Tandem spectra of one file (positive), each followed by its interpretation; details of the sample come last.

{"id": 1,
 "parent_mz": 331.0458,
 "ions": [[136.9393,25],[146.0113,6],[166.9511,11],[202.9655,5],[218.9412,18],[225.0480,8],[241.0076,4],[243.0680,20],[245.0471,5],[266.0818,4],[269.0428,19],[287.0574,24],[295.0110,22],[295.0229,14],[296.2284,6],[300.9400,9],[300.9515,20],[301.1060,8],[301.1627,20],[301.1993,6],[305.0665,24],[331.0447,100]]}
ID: Losses from the precursor: CO2 to 287.0574, C3H2O3 to 245.0471. It comes off at 0.5 min.

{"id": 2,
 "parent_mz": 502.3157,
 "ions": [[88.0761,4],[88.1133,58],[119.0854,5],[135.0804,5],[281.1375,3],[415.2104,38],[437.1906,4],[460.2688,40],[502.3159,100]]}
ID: Losses from the precursor: C3H6 to 460.2688. Tentative formulas, best first: C29H44NO6+, score 0.57. Under C29H44NO6+: peaks explained: 460.2688 C26H38NO6+, 415.2104 C24H31O6+, 281.1375 C15H21O5+, 135.0804 C9H11O+, 119.0854 C9H11+. It comes off at 0.6 min.

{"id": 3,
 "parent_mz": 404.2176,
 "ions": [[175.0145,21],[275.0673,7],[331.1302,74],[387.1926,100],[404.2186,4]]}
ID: Losses from the precursor: NH3 to 387.1926. Tentative formulas, best first: C21H30N3O5+, score 0.83; C17H36NNaO6P+, score 0.13. Under C21H30N3O5+: assigned ions: 387.1926 C21H27N2O5+, 331.1302 C17H19N2O5+, 275.0673 C13H11N2O5+. It comes off at 0.8 min.

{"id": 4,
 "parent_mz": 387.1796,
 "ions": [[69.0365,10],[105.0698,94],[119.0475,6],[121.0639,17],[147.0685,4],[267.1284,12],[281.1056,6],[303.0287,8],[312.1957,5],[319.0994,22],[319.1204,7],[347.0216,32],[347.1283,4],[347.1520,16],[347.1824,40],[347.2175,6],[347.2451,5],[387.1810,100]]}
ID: Tentatively Cc1ccc(C2OC3COC(c4ccc(C)cc4)OC3C(C(O)CO)O2)cc1 (C22H26O6, [M+H]+). This scan alone may not settle the call. It comes off at 0.5 min.
Structure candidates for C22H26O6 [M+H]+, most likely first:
Cc1ccc(C2OC3COC(c4ccc(C)cc4)OC3C(C(O)CO)O2)cc1, p=0.56
Cc1ccc(COC2OC3COC(c4ccc(C)cc4)OC3C(O)C2O)cc1, p=0.04
other, p=0.40
Peak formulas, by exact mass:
105.0698 C8H9+
121.0639 C8H9O+
319.1204 C17H19O6+ loss of C5H8
347.1520 C19H23O6+ loss of C3H4
387.1810 C22H27O6+ (precursor)

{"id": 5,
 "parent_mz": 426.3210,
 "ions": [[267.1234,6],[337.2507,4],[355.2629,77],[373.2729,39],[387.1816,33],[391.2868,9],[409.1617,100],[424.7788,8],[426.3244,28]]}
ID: Composition C24H44NO5+; not identified further. It comes off at 0.5 min.

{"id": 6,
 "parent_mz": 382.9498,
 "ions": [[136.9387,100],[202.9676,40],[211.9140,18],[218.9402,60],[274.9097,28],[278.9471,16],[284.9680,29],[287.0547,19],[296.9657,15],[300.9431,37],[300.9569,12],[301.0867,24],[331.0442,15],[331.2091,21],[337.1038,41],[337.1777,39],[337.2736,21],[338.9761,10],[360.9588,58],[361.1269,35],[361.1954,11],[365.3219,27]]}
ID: Likely inorganic or metal-containing ion. This scan alone may not settle the call. It comes off at 0.5 min.

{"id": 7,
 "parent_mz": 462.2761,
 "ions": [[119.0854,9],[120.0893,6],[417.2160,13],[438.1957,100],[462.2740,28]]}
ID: Losses from the precursor: C2H7N to 417.2160. Fragments with one fitting formula: 119.0854 C9H11+. It comes off at 0.6 min.

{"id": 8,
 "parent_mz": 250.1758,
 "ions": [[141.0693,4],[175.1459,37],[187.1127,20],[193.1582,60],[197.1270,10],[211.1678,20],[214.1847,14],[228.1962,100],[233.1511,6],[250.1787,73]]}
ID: Composition C13H25NNaO2+; not identified further. Another ion of the same compound would help confirm this. It comes off at 0.5 min.

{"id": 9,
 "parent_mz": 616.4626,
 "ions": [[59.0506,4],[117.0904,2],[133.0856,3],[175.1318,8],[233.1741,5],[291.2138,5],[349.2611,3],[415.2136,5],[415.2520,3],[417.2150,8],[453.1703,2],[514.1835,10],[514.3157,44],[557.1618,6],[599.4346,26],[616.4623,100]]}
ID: Composition C30H66NO11+; not identified further. This scan alone may not settle the call. It comes off at 0.7 min.

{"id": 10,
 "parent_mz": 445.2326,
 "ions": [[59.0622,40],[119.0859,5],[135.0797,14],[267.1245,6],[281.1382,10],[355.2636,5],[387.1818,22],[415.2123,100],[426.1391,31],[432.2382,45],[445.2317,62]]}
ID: Composition C24H33N2O6+; not identified further. Another ion of the same compound would help confirm this. It comes off at 0.5 min.

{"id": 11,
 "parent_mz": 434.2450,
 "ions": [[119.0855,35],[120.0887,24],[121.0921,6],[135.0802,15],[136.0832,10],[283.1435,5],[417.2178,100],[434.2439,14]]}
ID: Losses from the precursor: NH3 to 417.2178. Fragments with one fitting formula: 119.0855 C9H11+. It comes off at 0.6 min.

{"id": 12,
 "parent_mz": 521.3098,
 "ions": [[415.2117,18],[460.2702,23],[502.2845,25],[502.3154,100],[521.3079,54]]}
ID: Best ion formula, uncertain: C24H50KO9+. Another ion of the same compound would help confirm this. Some main peaks are unassigned, so the spectrum may be mixed. It comes off at 0.6 min.

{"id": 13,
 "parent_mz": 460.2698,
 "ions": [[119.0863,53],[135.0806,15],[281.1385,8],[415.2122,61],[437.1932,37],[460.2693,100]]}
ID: Best ion formula, uncertain: C26H38NO6+. It comes off at 0.6 min.
Peak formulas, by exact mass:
119.0863 C9H11+
135.0806 C9H11O+
281.1385 C15H21O5+
415.2122 C24H31O6+ loss of C2H7N
460.2693 C26H38NO6+ (precursor)

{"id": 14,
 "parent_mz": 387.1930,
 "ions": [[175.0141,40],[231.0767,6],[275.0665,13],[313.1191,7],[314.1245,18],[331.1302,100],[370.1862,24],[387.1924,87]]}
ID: Losses from the precursor: C4H8 to 331.1302. Tentative formulas, best first: C21H27N2O5+, score 0.42. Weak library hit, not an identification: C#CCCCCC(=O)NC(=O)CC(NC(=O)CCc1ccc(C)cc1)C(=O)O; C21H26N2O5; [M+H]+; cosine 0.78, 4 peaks. It comes off at 0.8 min.

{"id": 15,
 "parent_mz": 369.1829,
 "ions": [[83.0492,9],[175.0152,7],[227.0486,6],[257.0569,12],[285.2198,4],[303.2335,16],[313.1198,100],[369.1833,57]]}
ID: Best ion formula, uncertain: C21H25N2O4+. It comes off at 0.8 min.
Peak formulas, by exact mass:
83.0492 C5H7O+
257.0569 C13H9N2O4+
313.1198 C17H17N2O4+ loss of C4H8
369.1833 C21H25N2O4+ (precursor)

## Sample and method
Source: Mus musculus
Study design: Mouse dams were fed control, Mediterranean or Western high-fat diets, with or without bisphenol A, before and during pregnancy and lactation. Offspring were weaned onto control diet and their plasma was profiled by untargeted LC-MS at 10 months. The study asks whether prenatal diet affects metabolic programming.
Sample metadata: time: 10 months; treatment: maternal control diet, no BPA; material: plasma
Study: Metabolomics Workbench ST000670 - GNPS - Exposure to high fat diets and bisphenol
